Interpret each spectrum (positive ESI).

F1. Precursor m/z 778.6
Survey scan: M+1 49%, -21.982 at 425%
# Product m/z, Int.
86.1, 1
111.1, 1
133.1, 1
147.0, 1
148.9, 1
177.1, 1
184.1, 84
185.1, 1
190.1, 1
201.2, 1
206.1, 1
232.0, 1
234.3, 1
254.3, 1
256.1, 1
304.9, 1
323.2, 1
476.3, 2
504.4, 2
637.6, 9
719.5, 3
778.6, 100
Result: Best ion formula, uncertain: C45H81NO7P+. It comes off at 2.1 min.

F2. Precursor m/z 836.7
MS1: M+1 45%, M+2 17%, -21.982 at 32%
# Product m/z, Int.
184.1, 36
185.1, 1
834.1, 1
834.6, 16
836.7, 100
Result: Best ion formula, uncertain: C47H92NNaO7P+. Another ion of the same compound would help confirm this. It comes off at 2.1 min.

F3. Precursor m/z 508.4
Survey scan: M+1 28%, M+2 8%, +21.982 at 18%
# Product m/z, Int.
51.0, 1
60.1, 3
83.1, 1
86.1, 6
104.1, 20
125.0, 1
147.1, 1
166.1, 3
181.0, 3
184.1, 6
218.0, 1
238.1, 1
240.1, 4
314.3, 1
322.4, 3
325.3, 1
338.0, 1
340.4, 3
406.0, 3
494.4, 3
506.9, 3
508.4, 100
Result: Best ion formula, uncertain: C30H54NO5+. This spectrum alone may not be enough to confirm it. It comes off at 2.4 min.

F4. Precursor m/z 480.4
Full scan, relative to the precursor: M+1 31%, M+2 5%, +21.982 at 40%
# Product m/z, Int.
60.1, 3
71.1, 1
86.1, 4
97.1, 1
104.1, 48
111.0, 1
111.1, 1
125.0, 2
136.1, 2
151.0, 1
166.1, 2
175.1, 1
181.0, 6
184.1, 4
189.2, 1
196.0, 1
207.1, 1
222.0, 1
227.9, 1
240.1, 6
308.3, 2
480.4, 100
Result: Best ion formula, uncertain: C28H50NO5+. This spectrum alone may not be enough to confirm it. It comes off at 2.5 min.

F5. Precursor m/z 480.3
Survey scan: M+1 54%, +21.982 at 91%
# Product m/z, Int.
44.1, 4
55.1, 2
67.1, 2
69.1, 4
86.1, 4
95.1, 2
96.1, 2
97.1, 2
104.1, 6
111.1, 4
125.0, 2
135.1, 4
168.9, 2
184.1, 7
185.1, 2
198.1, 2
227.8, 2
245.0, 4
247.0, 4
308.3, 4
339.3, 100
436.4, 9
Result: Best ion formula, uncertain: C27H46NO6+. This spectrum alone may not be enough to confirm it. It comes off at 2.6 min.

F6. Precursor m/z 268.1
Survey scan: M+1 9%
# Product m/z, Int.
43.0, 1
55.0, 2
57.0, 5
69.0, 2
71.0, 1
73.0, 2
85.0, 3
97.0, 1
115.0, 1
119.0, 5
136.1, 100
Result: Best ion formula, uncertain: C9H14N7O3+. It comes off at 2.7 min.

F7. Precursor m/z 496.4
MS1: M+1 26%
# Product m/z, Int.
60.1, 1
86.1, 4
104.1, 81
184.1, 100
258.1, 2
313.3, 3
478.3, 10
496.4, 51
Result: Best ion formula, uncertain: C28H50NO6+. This spectrum alone may not be enough to confirm it. It comes off at 2.7 min.

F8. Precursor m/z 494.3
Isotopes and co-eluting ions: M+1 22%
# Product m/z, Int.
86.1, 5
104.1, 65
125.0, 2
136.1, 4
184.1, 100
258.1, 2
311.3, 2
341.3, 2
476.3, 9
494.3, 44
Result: Best ion formula, uncertain: C28H48NO6+. This spectrum alone may not be enough to confirm it. It comes off at 2.7 min.

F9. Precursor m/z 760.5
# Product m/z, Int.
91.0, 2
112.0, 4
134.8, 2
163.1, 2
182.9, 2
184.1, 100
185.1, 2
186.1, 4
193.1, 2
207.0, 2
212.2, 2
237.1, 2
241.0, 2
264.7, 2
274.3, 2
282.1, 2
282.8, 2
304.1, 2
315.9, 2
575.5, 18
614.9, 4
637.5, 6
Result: Best ion formula, uncertain: C41H79NO9P+. It comes off at 2.8 min.

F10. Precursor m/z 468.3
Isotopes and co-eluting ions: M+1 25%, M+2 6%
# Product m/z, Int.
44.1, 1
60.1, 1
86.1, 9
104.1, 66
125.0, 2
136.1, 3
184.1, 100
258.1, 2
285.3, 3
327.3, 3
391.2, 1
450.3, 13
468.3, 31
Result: Best ion formula, uncertain: C23H51NO4PS+. A better scan would help confirm this. It comes off at 2.8 min.
Structure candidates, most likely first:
- CCCCCCCCCCCCCCCCSCCOP(=O)([O-])OCC[N+](C)(C)C as [M+H]+, p=0.11
- CCCCCCCCCCCCCCCSCCCOP(=O)(O)OCC[N+](C)(C)C as [M+H]+, p=0.03
- other, p=0.86

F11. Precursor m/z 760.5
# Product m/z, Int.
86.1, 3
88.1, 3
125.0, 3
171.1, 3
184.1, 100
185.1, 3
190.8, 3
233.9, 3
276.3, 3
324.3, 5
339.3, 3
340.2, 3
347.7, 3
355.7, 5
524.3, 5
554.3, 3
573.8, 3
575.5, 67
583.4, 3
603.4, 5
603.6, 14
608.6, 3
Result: Best ion formula, uncertain: C41H79NO9P+. It comes off at 2.8 min.

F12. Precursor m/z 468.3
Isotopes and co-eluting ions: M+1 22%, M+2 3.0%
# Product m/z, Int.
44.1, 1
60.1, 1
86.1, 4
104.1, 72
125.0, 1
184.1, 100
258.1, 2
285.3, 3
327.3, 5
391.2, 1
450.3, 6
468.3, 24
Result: Best ion formula, uncertain: C23H51NO4PS+. Likely class: Organonitrogen compounds. It comes off at 3.0 min.
Structure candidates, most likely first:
- CCCCCCCCCCCCCCCCSCCOP(=O)([O-])OCC[N+](C)(C)C as [M+H]+, p=0.18
- CCCCCCCCCCCCCCCSCCCOP(=O)(O)OCC[N+](C)(C)C as [M+H]+, p=0.06
- other, p=0.76

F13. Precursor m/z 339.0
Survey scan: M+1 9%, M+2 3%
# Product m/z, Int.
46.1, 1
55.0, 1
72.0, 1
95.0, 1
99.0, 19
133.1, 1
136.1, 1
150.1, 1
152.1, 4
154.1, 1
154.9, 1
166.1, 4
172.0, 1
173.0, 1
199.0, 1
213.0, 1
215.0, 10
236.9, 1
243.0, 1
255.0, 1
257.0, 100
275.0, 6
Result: Reads as inorganic or metal-containing ion. It comes off at 3.0 min.

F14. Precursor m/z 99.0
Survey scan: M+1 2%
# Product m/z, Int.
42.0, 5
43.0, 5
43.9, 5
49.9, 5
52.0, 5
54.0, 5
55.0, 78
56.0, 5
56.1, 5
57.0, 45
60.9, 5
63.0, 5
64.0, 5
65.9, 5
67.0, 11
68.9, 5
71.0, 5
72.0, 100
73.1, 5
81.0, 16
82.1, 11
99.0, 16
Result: Reads as inorganic or metal-containing ion. It comes off at 3.1 min.

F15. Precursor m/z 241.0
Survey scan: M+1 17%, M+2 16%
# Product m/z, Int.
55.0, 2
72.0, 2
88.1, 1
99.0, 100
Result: Reads as inorganic or metal-containing ion. It comes off at 3.1 min.

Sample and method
Instrument: ABI Sciex 6600 TripleTOF
Study design: Untargeted metabolomics of MCF-7 breast cancer cells comparing control cells with YEATS4 knockdown cells. The study tests how this histone crotonylation reader affects fatty acid metabolism. Pooled QC samples were also run.
Run type: pooled QC
Sample: treatment: quality control; material: Breast cancer cells; chromatography: Reversed phase; ACQUITY UPLC BEH Amide (100 x 2.1mm,1.7um); sample source: MCF-7 cell
Dataset: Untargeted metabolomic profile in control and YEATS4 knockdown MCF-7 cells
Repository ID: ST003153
